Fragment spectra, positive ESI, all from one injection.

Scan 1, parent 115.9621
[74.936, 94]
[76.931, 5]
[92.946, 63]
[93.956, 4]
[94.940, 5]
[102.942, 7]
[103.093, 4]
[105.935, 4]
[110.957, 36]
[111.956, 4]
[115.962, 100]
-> Likely inorganic or metal-containing ion. RT = 726 s

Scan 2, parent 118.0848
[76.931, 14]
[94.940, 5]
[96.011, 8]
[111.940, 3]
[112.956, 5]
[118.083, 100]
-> Likely inorganic or metal-containing ion. A better scan would help confirm this. RT = 709 s

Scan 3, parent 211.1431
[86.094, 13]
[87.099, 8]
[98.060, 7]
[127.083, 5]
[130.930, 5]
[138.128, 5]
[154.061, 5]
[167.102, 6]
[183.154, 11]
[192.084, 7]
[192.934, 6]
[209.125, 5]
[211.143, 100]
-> The ion is C11H19N2O2+. A better scan would help confirm this. RT = 713 s

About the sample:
Acquired on: maXis 4G
Run type: blank
Dataset: AMG Bloom Attack
MassIVE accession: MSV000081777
